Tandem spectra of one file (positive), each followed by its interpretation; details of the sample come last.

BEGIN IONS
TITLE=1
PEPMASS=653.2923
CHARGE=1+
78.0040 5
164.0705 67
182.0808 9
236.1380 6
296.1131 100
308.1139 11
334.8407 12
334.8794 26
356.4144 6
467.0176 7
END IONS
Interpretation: Tentative composition C31H50KO12+. Another ion of the same compound would help confirm this. Much of the strong signal is not assigned to this ion. Retention 5.9 min.

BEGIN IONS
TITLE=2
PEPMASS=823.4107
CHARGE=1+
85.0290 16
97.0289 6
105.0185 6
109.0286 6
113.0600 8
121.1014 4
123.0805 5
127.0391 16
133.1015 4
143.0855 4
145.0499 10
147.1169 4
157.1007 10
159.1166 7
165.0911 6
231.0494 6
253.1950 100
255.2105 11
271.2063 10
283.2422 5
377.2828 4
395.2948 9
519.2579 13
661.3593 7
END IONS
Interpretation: Ion C42H63O16+, likely [M+H]+ of C42H62O16; structure open. Retention 5.4 min.
Assigned peaks: m/z 661.3593 C36H53O11+ | m/z 519.2579 C28H39O9+ | m/z 395.2948 C27H39O2+ | m/z 377.2828 C27H37O+ | m/z 283.2422 C21H31+ | m/z 271.2063 C19H27O+ | m/z 255.2105 C19H27+ | m/z 253.1950 C19H25+ | m/z 231.0494 C9H11O7+ | m/z 165.0911 C10H13O2+ | m/z 159.1166 C12H15+ | m/z 157.1007 C12H13+ | m/z 147.1169 C11H15+ | m/z 145.0499 C6H9O4+ | m/z 143.0855 C11H11+ | m/z 133.1015 C10H13+ | m/z 127.0391 C6H7O3+ | m/z 123.0805 C8H11O+ | m/z 121.1014 C9H13+ | m/z 113.0600 C6H9O2+ | m/z 109.0286 C6H5O2+ | m/z 105.0185 C3H5O4+ | m/z 97.0289 C5H5O2+ | m/z 85.0290 C4H5O2+

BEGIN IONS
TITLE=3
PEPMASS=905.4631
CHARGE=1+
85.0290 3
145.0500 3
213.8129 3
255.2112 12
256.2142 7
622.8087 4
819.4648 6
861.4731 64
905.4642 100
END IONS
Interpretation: Tentative composition C44H71O19+. What was isolated is the M+2 isotope of that ion. Retention 5.4 min.

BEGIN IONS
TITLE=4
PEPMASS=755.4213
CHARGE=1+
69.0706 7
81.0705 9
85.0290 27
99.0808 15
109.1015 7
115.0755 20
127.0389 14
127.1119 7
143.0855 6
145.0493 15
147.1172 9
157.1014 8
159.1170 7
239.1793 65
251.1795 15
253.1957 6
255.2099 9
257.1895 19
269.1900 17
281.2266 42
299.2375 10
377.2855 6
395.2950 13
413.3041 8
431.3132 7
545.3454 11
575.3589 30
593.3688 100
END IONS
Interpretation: Ion C39H63O14+, likely [M+H]+ of C39H62O14; structure open. Retention 5.4 min.
Assigned peaks: m/z 593.3688 C33H53O9+ | m/z 575.3589 C33H51O8+ | m/z 545.3454 C32H49O7+ | m/z 413.3041 C27H41O3+ | m/z 395.2950 C27H39O2+ | m/z 377.2855 C27H37O+ | m/z 299.2375 C21H31O+ | m/z 281.2266 C21H29+ | m/z 269.1900 C19H25O+ | m/z 257.1895 C18H25O+ | m/z 255.2099 C19H27+ | m/z 253.1957 C19H25+ | m/z 251.1795 C19H23+ | m/z 239.1793 C18H23+ | m/z 159.1170 C12H15+ | m/z 157.1014 C12H13+ | m/z 147.1172 C11H15+ | m/z 145.0493 C6H9O4+ | m/z 143.0855 C11H11+ | m/z 127.1119 C8H15O+ | m/z 127.0389 C6H7O3+ | m/z 115.0755 C6H11O2+ | m/z 109.1015 C8H13+ | m/z 99.0808 C6H11O+ | m/z 85.0290 C4H5O2+ | m/z 81.0705 C6H9+ | m/z 69.0706 C5H9+

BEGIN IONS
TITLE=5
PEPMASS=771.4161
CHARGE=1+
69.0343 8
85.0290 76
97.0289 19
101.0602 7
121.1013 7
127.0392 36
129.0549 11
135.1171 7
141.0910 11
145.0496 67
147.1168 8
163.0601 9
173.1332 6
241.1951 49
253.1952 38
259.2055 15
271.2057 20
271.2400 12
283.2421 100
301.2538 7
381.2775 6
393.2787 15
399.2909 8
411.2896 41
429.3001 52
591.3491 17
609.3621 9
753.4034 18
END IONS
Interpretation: Ion C39H63O15+, likely [M+H]+ of C39H62O15; structure open. Retention 5.5 min.
Assigned peaks: m/z 753.4034 C39H61O14+ (H2O lost) | m/z 609.3621 C33H53O10+ | m/z 429.3001 C27H41O4+ | m/z 411.2896 C27H39O3+ | m/z 399.2909 C26H39O3+ | m/z 393.2787 C27H37O2+ | m/z 381.2775 C26H37O2+ | m/z 301.2538 C21H33O+ | m/z 283.2421 C21H31+ | m/z 271.2057 C19H27O+ | m/z 259.2055 C18H27O+ | m/z 253.1952 C19H25+ | m/z 241.1951 C18H25+ | m/z 173.1332 C13H17+ | m/z 163.0601 C6H11O5+ | m/z 147.1168 C11H15+ | m/z 145.0496 C6H9O4+ | m/z 141.0910 C8H13O2+ | m/z 135.1171 C10H15+ | m/z 129.0549 C6H9O3+ | m/z 127.0392 C6H7O3+ | m/z 121.1013 C9H13+ | m/z 101.0602 C5H9O2+ | m/z 97.0289 C5H5O2+ | m/z 85.0290 C4H5O2+ | m/z 69.0343 C4H5O+

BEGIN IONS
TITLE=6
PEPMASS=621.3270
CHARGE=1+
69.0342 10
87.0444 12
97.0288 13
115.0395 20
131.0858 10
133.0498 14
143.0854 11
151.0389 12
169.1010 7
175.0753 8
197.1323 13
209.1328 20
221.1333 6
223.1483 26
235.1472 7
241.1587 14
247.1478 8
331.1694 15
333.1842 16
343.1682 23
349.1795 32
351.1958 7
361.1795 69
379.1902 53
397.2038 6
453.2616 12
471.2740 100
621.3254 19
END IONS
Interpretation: Tentative composition C33H49O11+. Retention 5.6 min.
Assigned peaks: m/z 621.3254 C33H49O11+ (precursor) | m/z 471.2740 C28H39O6+ | m/z 453.2616 C28H37O5+ | m/z 351.1958 C23H27O3+ | m/z 333.1842 C23H25O2+ | m/z 331.1694 C23H23O2+ | m/z 247.1478 C19H19+ | m/z 241.1587 C17H21O+ | m/z 235.1472 C18H19+ | m/z 223.1483 C17H19+ | m/z 221.1333 C17H17+ | m/z 209.1328 C16H17+ | m/z 197.1323 C15H17+ | m/z 175.0753 C11H11O2+ | m/z 169.1010 C13H13+ | m/z 151.0389 C8H7O3+ | m/z 143.0854 C11H11+ | m/z 133.0498 C5H9O4+ | m/z 131.0858 C10H11+ | m/z 115.0395 C5H7O3+ | m/z 97.0288 C5H5O2+ | m/z 87.0444 C4H7O2+ | m/z 69.0342 C4H5O+

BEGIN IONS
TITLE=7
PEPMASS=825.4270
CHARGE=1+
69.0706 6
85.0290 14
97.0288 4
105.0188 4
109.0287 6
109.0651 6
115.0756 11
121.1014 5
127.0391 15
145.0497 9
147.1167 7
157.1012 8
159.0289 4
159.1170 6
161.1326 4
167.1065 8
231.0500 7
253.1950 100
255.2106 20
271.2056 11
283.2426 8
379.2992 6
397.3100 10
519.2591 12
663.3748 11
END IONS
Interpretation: Tentative composition C40H66NaO16+. Another ion of the same compound would help confirm this. Retention 5.4 min.
Assigned peaks: m/z 283.2426 C21H31+ | m/z 271.2056 C19H27O+ | m/z 255.2106 C19H27+ | m/z 253.1950 C19H25+ | m/z 231.0500 C9H11O7+ | m/z 167.1065 C10H15O2+ | m/z 161.1326 C12H17+ | m/z 159.1170 C12H15+ | m/z 159.0289 C6H7O5+ | m/z 157.1012 C12H13+ | m/z 147.1167 C11H15+ | m/z 145.0497 C6H9O4+ | m/z 127.0391 C6H7O3+ | m/z 121.1014 C9H13+ | m/z 115.0756 C6H11O2+ | m/z 109.0651 C7H9O+ | m/z 109.0287 C6H5O2+ | m/z 105.0188 C3H5O4+ | m/z 97.0288 C5H5O2+ | m/z 85.0290 C4H5O2+ | m/z 69.0706 C5H9+

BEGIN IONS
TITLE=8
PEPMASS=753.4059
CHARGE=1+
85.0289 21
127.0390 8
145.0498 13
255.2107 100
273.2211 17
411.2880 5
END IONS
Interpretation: Tentative composition C39H61O14+. Retention 5.7 min.
Assigned peaks: m/z 411.2880 C27H39O3+ | m/z 273.2211 C19H29O+ | m/z 255.2107 C19H27+ | m/z 145.0498 C6H9O4+ | m/z 127.0390 C6H7O3+ | m/z 85.0289 C4H5O2+

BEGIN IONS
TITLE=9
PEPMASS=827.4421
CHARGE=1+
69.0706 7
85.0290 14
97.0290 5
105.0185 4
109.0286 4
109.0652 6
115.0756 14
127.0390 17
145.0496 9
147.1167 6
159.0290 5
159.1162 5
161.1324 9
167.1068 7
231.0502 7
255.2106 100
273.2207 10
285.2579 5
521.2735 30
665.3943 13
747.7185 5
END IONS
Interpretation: Ion C42H67O16+, likely [M+H]+ of C42H66O16; structure open. Retention 5.4 min.
Assigned peaks: m/z 521.2735 C28H41O9+ | m/z 285.2579 C21H33+ | m/z 273.2207 C19H29O+ | m/z 255.2106 C19H27+ | m/z 231.0502 C9H11O7+ | m/z 167.1068 C10H15O2+ | m/z 161.1324 C12H17+ | m/z 159.1162 C12H15+ | m/z 159.0290 C6H7O5+ | m/z 147.1167 C11H15+ | m/z 145.0496 C6H9O4+ | m/z 127.0390 C6H7O3+ | m/z 115.0756 C6H11O2+ | m/z 109.0652 C7H9O+ | m/z 109.0286 C6H5O2+ | m/z 105.0185 C3H5O4+ | m/z 97.0290 C5H5O2+ | m/z 85.0290 C4H5O2+ | m/z 69.0706 C5H9+

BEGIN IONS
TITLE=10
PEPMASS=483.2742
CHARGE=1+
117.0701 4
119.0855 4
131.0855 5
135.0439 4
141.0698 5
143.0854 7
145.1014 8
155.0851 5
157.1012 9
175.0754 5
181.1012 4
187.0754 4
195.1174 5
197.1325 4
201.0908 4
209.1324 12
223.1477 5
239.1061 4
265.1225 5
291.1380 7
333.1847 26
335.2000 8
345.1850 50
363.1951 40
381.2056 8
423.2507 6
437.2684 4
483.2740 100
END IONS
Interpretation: Tentative composition C29H39O6+. Retention 6.0 min.
Assigned peaks: m/z 483.2740 C29H39O6+ (precursor) | m/z 437.2684 C28H37O4+ (CH2O2 lost) | m/z 381.2056 C24H29O4+ | m/z 363.1951 C24H27O3+ | m/z 335.2000 C23H27O2+ | m/z 333.1847 C23H25O2+ | m/z 291.1380 C20H19O2+ | m/z 265.1225 C18H17O2+ | m/z 239.1061 C16H15O2+ | m/z 223.1477 C17H19+ | m/z 209.1324 C16H17+ | m/z 201.0908 C13H13O2+ | m/z 197.1325 C15H17+ | m/z 195.1174 C15H15+ | m/z 187.0754 C12H11O2+ | m/z 181.1012 C14H13+ | m/z 175.0754 C11H11O2+ | m/z 157.1012 C12H13+ | m/z 155.0851 C12H11+ | m/z 145.1014 C11H13+ | m/z 143.0854 C11H11+ | m/z 141.0698 C11H9+ | m/z 135.0439 C8H7O2+ | m/z 131.0855 C10H11+ | m/z 119.0855 C9H11+ | m/z 117.0701 C9H9+

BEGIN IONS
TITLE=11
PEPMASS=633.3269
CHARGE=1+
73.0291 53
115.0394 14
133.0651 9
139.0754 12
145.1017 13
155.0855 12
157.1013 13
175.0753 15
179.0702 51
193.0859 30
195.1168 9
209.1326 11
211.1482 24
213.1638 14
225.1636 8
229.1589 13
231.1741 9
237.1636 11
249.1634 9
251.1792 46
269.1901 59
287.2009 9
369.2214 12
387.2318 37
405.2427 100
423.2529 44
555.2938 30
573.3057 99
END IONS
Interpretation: Ion C34H49O11+, likely [M+H]+ of C34H48O11; structure open. Retention 6.0 min.
Assigned peaks: m/z 573.3057 C32H45O9+ (C2H4O2 lost) | m/z 555.2938 C32H43O8+ (C2H6O3 lost) | m/z 423.2529 C27H35O4+ | m/z 405.2427 C27H33O3+ | m/z 287.2009 C19H27O2+ | m/z 269.1901 C19H25O+ | m/z 251.1792 C19H23+ | m/z 249.1634 C19H21+ | m/z 237.1636 C18H21+ | m/z 231.1741 C16H23O+ | m/z 229.1589 C16H21O+ | m/z 225.1636 C17H21+ | m/z 213.1638 C16H21+ | m/z 211.1482 C16H19+ | m/z 209.1326 C16H17+ | m/z 195.1168 C15H15+ | m/z 193.0859 C11H13O3+ | m/z 179.0702 C10H11O3+ | m/z 175.0753 C11H11O2+ | m/z 157.1013 C12H13+ | m/z 155.0855 C12H11+ | m/z 145.1017 C11H13+ | m/z 139.0754 C8H11O2+ | m/z 133.0651 C9H9O+ | m/z 115.0394 C5H7O3+ | m/z 73.0291 C3H5O2+

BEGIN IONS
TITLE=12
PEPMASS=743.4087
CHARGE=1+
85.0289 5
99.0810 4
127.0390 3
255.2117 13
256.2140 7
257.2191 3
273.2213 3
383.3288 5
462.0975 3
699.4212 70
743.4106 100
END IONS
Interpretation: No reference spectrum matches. No formula scored well. Losses from the precursor: CO2 to 699.4212. Low-mass fragments fit 99.0810 C6H11O+, 85.0289 C4H5O2+. Retention 5.4 min.

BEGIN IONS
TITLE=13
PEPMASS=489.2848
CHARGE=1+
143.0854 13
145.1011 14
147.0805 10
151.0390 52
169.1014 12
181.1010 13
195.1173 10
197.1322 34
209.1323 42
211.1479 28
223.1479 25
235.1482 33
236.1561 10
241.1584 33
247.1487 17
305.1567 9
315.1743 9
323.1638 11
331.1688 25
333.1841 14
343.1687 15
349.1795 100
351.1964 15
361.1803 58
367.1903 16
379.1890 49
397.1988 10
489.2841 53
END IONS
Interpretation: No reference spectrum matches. No formula scored well. Low-mass fragments fit 169.1014 C13H13+, 145.1011 C11H13+, 143.0854 C11H11+. Retention 6.0 min.

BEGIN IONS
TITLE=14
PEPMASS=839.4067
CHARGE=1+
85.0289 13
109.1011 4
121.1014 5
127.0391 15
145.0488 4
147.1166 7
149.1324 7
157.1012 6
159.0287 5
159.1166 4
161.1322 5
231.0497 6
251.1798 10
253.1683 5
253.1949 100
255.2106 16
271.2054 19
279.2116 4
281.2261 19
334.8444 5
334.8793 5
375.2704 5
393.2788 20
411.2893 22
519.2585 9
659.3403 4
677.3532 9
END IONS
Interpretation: Tentative composition C40H64NaO17+. Another ion of the same compound would help confirm this. Retention 5.6 min.
Assigned peaks: m/z 659.3403 C34H52NaO11+ | m/z 375.2704 C27H35O+ | m/z 281.2261 C21H29+ | m/z 279.2116 C21H27+ | m/z 271.2054 C19H27O+ | m/z 255.2106 C19H27+ | m/z 253.1949 C19H25+ | m/z 251.1798 C19H23+ | m/z 231.0497 C9H11O7+ | m/z 161.1322 C12H17+ | m/z 159.1166 C12H15+ | m/z 159.0287 C6H7O5+ | m/z 157.1012 C12H13+ | m/z 149.1324 C11H17+ | m/z 147.1166 C11H15+ | m/z 145.0488 C6H9O4+ | m/z 127.0391 C6H7O3+ | m/z 121.1014 C9H13+ | m/z 109.1011 C8H13+ | m/z 85.0289 C4H5O2+

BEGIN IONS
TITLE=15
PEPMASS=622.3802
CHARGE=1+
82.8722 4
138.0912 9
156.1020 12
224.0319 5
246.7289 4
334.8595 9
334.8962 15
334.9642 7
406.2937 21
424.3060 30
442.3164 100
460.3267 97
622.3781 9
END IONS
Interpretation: Ion C30H56NO12+, likely [M+H]+ of C30H55NO12; structure open. Retention 5.9 min.
Assigned peaks: m/z 622.3781 C30H56NO12+ (precursor) | m/z 460.3267 C24H46NO7+ | m/z 442.3164 C24H44NO6+ | m/z 424.3060 C24H42NO5+ | m/z 156.1020 C8H14NO2+ | m/z 138.0912 C8H12NO+

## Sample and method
Organism: Gaultheria procumbens
Instrument: Orbitrap Fusion
This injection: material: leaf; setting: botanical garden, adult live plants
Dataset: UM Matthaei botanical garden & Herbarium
Keywords: Plant peptides
